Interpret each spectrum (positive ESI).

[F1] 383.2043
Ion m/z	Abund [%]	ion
58.066	1
80.949	12
116.107	1
123.042	5	C5H8NaO2+
137.057	1	C6H10NaO2+
159.019	1
177.089	1	C9H14NaO2+
181.084	4	C8H14NaO3+
183.063	1	C7H12NaO4+
193.084	4	C9H14NaO3+
197.116	1	C9H18NaO3+
206.876	2
211.095	1	C9H16NaO4+
235.130	2
251.126	7	C12H20NaO4+
267.122	4	C12H20NaO5+
281.136	2
295.152	1	C14H24NaO5+ (loss of C4H8O2)
309.168	3	C15H26NaO5+ (loss of C3H6O2)
323.183	2
327.144	5	C14H24NaO7+ (loss of C4H8)
383.204	100	precursor
ID: Tentative composition C18H32NaO7+. It comes off at 0.8 min.

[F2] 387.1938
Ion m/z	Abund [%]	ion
57.071	8	C4H9+
71.050	14	C4H7O+
83.050	24	C5H7O+
101.060	8	C5H9O2+
105.070	6	C8H9+
175.016	100
176.019	4
227.047	6	C12H7N2O3+
231.078	10
275.068	15	C13H11N2O5+
331.131	97	C17H19N2O5+ (loss of C4H8)
332.135	10
387.194	32	precursor
ID: Tentative composition C21H27N2O5+. It comes off at 1.0 min.

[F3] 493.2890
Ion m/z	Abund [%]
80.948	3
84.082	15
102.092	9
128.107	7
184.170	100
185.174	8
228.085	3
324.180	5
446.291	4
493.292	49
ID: Candidate ion formulas, none certain: C30H41N2O2S+ 0.31. Small ions: 128.107 C7H14NO+, 102.092 C5H12NO+, 84.082 C5H10N+. It comes off at 0.8 min.

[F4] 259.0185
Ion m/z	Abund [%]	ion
59.061	29	C2H7N2+
80.949	4
84.006	11	CH3NNaO2+
85.011	44	C4H5S+
92.017	18	C2H6NOS+
98.097	7	C6H12N+
98.976	5
104.108	2
111.983	21	C2H3NNaOS+
112.991	12
116.107	2
143.955	3	C2H3NNaOS2+
156.138	8
158.964	2
164.931	6
168.046	4	C6H11NNaOS+ (loss of CHNO2S)
172.999	3	C3H6N2NaO3S+ (loss of C4H6S)
177.018	4
198.002	54	C6H9NNaOS2+ (loss of CH3NO2)
198.186	6
215.029	35	C6H12N2NaOS2+ (loss of CO2)
259.019	100	precursor
ID: C7H12N2NaO3S2+; most likely C7H12N2O3S2 as [M+Na]+. No structure assigned. It comes off at 0.8 min.
Candidates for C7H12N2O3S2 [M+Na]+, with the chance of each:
  NC(=O)CSSCC=CCOC(N)=O (in silico), p=0.12
  other, p=0.88

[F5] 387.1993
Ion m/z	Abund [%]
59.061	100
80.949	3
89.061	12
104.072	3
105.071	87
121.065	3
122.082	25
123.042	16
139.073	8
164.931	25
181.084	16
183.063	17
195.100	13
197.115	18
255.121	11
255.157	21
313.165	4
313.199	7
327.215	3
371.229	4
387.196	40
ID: Mass differences fit C5H8O4 to 255.157. Small ions: 122.082 C4H12NO3+, 105.071 C8H9+, 89.061 C4H9O2+. It comes off at 0.8 min.

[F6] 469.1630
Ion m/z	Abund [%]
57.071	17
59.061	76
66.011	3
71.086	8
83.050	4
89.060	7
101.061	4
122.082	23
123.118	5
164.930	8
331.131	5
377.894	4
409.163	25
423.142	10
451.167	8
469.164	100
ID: Small ions: 123.118 C9H15+, 122.082 C4H12NO3+, 89.060 C4H9O2+, 83.050 C5H7O+, 71.086 C5H11+. It comes off at 0.9 min.

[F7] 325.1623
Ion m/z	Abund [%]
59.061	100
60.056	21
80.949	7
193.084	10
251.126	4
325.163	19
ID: Tentative composition C15H26NaO6+. The call may need more than this one scan. Some main peaks are unassigned, so the spectrum may be mixed. It comes off at 0.8 min.

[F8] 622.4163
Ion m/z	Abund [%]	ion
71.086	38	C5H11+
87.045	18	C4H7O2+
89.060	100	C4H9O2+
119.049	5	C8H7O+
119.086	5	C9H11+
121.065	29	C8H9O+
131.071	7	C6H11O3+
133.086	51	C6H13O3+
147.081	17	C10H11O+
149.096	4	C10H13O+
165.091	14	C10H13O2+
167.107	4	C10H15O2+
175.097	5	C8H15O4+
177.112	18	C8H17O4+
191.143	27	C13H19O+
211.133	5	C12H19O3+
221.139	4
235.169	31	C15H23O2+
279.196	8	C17H27O3+
605.391	34	C31H57O11+ (loss of NH3)
606.393	5
622.418	31	precursor
ID: C31H60NO11+; most likely C31H56O11 as [M+NH4]+. No structure assigned. It comes off at 1.0 min.
Candidates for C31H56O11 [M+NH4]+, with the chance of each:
  CCC(C)(C)c1ccc(OCCOCCOCCOCCOCCOCCOCCOCCOCCOCCO)cc1 (in silico), p=0.15
  other, p=0.85

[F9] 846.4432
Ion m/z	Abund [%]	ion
69.034	6	C4H5O+
107.086	10	C8H11+
119.086	100	C9H11+
120.089	4
129.055	3
135.081	31	C9H11O+
281.138	4
415.212	30	C24H31O6+
416.216	3
ID: Tentative composition C48H64NO12+. Another ion of the same compound would help confirm this. It comes off at 0.9 min.

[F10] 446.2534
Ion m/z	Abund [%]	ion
59.061	12
69.034	6	C4H5O+
83.050	3
107.086	12	C8H11+
119.086	100	C9H11+
120.089	4
129.055	3
135.081	30	C9H11O+
149.024	6	C8H5O3+
281.139	4	C15H21O5+
415.212	10	C24H31O6+ (loss of CH5N)
ID: C25H36NO6+; most likely C25H32O6 as [M+NH4]+. No structure assigned. It comes off at 1.0 min.
Candidates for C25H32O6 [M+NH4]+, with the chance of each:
  Cc1ccc(C2OC(C(O)CO)C3OC(c4ccc(C)c(C)c4)OC(C)C3O2)cc1C, p=0.13
  Cc1ccc(C2OC3COC(c4ccc(C(C)C)cc4)OC3C(C(O)CO)O2)cc1C, p=0.09
  Cc1ccc(C2OCC3OC(c4ccc(C(C)C)cc4)OC(C(O)CO)C3O2)cc1C, p=0.05
  other, p=0.73

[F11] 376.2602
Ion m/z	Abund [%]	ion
57.071	15	C4H9+ (*C(C)(C)C)
88.113	2	C5H14N+
125.072	2	C6H9N2O+
128.171	1
208.143	1
209.129	9	C11H17N2O2+
217.747	1
217.769	1
218.130	2	C12H16N3O+
275.176	5	C16H23N2O2+ (*c1cc(NC(=O)C(C)(C)C)cc(NC(=O)C(C)(C)C)c1)
292.203	7	C16H26N3O2+ (*Nc1cc(NC(=O)C(C)(C)C)cc(NC(=O)C(C)(C)C)c1)
293.185	7
302.187	16	C17H24N3O2+ (loss of C4H10O)
303.189	1
376.260	100	precursor
ID: Likely CC(C)(C)C(=O)Nc1cc(NC(=O)C(C)(C)C)cc(NC(=O)C(C)(C)C)c1 (C21H33N3O3, [M+H]+). Likely class: Benzene and substituted derivatives. It comes off at 0.9 min.
Candidates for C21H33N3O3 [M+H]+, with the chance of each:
  CC(C)(C)C(=O)Nc1cc(NC(=O)C(C)(C)C)cc(NC(=O)C(C)(C)C)c1, p=0.74
  other, p=0.26

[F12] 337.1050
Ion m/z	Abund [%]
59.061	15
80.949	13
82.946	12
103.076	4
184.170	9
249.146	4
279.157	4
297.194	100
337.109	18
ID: Tentative composition C18H18NaO5+. The call may need more than this one scan. Some main peaks are unassigned, so the spectrum may be mixed. It comes off at 0.8 min.

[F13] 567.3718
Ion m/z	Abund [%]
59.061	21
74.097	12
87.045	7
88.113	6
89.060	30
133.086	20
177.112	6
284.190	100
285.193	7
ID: The ion at 284.190 would be the monomer if this is a proton-bound dimer. Small ions: 133.086 C6H13O3+, 89.060 C4H9O2+, 88.113 C5H14N+, 87.045 C4H7O2+, 74.097 C4H12N+. It comes off at 1.0 min.

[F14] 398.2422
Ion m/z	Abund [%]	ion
69.034	4	C4H5O+
119.086	100	C9H11+
120.089	17
133.065	3
398.243	37	precursor
ID: C21H33N3NaO3+; most likely C21H33N3O3 as [M+Na]+. No structure assigned. Another ion of the same compound would help confirm this. It comes off at 0.9 min.

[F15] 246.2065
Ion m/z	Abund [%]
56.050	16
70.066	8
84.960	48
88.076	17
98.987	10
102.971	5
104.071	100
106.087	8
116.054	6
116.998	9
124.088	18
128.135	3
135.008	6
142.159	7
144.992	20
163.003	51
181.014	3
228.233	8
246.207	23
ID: Tentative composition C13H28NO3+. The call may need more than this one scan. It comes off at 1.0 min.

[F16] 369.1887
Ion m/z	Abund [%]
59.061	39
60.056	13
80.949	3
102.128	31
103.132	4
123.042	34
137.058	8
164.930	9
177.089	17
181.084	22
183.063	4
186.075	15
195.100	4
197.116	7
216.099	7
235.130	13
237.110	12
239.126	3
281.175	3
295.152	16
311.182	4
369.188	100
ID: Small ions: 102.128 C6H16N+. It comes off at 0.8 min.

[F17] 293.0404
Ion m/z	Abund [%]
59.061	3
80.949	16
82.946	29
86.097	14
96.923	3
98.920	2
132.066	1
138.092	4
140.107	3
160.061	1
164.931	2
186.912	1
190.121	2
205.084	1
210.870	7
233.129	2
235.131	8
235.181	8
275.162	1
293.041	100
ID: Small ions: 86.097 C5H12N+. It comes off at 0.8 min.

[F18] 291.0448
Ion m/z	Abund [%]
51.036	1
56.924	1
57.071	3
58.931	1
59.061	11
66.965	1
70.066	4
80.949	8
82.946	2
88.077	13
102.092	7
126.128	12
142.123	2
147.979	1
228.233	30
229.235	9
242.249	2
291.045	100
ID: Likely inorganic or metal-containing ion. A better scan would help confirm this. It comes off at 0.9 min.

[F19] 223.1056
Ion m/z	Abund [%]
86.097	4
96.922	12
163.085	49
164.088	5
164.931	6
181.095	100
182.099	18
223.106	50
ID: Mass differences fit C2H2O to 181.095, C2H4O2 to 163.085. It comes off at 0.8 min.

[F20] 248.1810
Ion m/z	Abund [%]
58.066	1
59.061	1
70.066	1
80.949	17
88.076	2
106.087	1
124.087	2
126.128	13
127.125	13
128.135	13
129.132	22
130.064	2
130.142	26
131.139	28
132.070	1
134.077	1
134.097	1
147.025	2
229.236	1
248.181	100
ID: Small ions: 126.128 C8H16N+, 88.076 C4H10NO+. It comes off at 0.9 min.

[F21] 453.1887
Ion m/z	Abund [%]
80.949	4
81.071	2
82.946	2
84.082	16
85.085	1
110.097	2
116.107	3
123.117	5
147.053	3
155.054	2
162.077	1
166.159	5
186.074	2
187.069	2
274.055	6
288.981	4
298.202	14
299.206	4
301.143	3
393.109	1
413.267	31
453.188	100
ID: Small ions: 123.117 C9H15+, 116.107 C6H14NO+, 110.097 C7H12N+, 84.082 C5H10N+, 81.071 C6H9+. It comes off at 0.8 min.

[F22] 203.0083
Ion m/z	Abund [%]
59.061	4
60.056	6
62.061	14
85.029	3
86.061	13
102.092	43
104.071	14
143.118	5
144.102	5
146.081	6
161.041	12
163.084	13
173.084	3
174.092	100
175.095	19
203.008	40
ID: No confident match or formula. It comes off at 0.8 min.

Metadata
Species: Homo sapiens
Method: positive mode (ESI+)
Material: plasma
Extract: chloroform/methanol (2:1)
Project: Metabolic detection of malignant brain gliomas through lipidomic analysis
